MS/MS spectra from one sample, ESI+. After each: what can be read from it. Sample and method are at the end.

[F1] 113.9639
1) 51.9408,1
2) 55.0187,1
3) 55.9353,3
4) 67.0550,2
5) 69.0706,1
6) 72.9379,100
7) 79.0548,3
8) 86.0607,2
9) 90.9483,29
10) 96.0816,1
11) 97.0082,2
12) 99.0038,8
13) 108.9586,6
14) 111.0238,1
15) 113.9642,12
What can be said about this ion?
Reads as iron adduct ion (FeC2H4NO+).

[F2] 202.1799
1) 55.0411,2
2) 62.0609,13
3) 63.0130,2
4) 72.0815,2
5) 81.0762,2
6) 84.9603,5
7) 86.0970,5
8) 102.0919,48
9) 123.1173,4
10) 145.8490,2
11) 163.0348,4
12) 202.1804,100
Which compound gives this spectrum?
[M+H]+ of C11H23NO2, probably 4-Hydroxy-1-(2-hydroxyethyl)-2,2,6,6-tetramethylpiperidine, CC1(C)CC(O)CC(C)(C)N1CCO. Likely class: Piperidines.
Structure candidates for C11H23NO2 [M+H]+, most likely first: 4-Hydroxy-1-(2-hydroxyethyl)-2,2,6,6-tetramethylpiperidine, CC1(C)CC(O)CC(C)(C)N1CCO (0.76); 1-(2-hydroxyethyl)-2,2,5,6-tetramethylpiperidin-4-ol, CC1C(O)CC(C)(C)N(CCO)C1C (0.04); 1-(2-hydroxyethyl)-2,2,5,5-tetramethylpiperidin-4-ol, CC1(C)CN(CCO)C(C)(C)CC1O (0.04); none of these (0.16)
Annotated peaks: m/z 62.0609 C2H8NO+; m/z 72.0815 C4H10N+; m/z 86.0970 C5H12N+; m/z 102.0919 C5H12NO+; m/z 123.1173 C9H15+; m/z 202.1804 precursor

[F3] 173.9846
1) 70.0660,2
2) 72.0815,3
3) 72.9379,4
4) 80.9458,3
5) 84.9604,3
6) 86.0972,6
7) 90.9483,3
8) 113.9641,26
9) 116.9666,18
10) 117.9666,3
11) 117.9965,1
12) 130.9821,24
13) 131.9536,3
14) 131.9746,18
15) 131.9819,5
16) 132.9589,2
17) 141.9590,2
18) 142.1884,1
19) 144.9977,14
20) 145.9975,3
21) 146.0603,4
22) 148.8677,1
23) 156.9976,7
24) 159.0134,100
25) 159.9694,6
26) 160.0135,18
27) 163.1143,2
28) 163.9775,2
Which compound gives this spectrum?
Likely inorganic or metal-containing ion.

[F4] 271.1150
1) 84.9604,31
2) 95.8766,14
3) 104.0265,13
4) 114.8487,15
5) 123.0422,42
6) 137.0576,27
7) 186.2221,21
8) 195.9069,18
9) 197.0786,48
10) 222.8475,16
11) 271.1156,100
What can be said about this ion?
Best ion formula, uncertain: C11H20NaO6+. The call may need more than this one scan.
Annotated peaks: m/z 104.0265 C7H4O+•; m/z 123.0422 C5H8NaO2+; m/z 137.0576 C6H10NaO2+; m/z 197.0786 C8H14NaO4+; m/z 271.1156 precursor

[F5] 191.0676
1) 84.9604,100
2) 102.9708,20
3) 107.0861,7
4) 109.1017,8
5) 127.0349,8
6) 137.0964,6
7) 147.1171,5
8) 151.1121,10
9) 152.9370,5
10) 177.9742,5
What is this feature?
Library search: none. No formula scored well. Fragments with one fitting formula: 107.0861 C8H11+.

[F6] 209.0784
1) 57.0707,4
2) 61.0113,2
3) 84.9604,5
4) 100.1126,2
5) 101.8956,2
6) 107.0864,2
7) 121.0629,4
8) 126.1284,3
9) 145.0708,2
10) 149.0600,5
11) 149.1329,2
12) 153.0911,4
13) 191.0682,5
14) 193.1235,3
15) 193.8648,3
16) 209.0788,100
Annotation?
Composition C9H14NaO4+; not identified further. May be an in-source fragment.

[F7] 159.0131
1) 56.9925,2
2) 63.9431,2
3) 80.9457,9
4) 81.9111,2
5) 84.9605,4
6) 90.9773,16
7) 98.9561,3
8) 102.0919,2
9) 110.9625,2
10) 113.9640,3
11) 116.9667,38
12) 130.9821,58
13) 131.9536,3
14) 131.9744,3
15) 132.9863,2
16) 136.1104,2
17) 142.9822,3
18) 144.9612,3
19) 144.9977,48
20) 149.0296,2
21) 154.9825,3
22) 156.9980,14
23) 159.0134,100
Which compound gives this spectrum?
Likely inorganic or metal-containing ion.

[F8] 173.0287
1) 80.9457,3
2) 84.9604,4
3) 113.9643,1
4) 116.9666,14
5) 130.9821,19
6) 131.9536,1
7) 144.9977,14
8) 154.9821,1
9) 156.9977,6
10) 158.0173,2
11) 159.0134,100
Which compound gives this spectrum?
Reads as magnesium adduct ion (MgC4H6N4ONa+).

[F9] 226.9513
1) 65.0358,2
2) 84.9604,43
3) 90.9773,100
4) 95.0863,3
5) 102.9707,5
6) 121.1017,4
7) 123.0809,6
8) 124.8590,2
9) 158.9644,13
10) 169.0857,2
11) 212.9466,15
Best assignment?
Likely inorganic or metal-containing ion.

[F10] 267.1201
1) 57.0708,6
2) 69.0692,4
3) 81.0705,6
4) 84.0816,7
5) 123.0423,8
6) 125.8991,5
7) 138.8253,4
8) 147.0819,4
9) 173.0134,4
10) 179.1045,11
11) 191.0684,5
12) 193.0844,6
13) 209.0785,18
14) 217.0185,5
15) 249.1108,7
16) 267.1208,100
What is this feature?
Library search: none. No formula scored well. Precursor loses H2O to 249.1108. Fragments with one fitting formula: 81.0705 C6H9+.

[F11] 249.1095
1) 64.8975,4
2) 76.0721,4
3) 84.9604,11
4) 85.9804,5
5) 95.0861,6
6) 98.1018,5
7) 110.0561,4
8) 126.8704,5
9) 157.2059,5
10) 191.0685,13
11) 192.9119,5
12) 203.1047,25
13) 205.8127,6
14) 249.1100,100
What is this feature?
Best ion formula, uncertain: C12H18NaO4+.

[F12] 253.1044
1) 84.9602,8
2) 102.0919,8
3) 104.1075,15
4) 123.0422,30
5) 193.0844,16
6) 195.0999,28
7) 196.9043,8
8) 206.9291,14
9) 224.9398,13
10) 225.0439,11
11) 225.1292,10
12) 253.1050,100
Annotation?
Best ion formula, uncertain: C11H18NaO5+. The call may need more than this one scan.

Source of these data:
Acquired on: Q Exactive
Preparation in this study: Commercial chemical standards in 96-well plate, positive-mode ESI, Q Exactive Orbitrap LC-MS/MS.
Study design: Chemical standards were run individually in a 96-well plate to build reference MS/MS spectra for a GNPS library (MSMS-Chooser workflow). Each well holds one commercial compound; there is no biological comparison.
Run details: material: 3-METHOXYTYRAMINE; method: positive ESI, Q Exactive Orbitrap; run type: standard
Study: MSMS-Chooser - GNPS00005
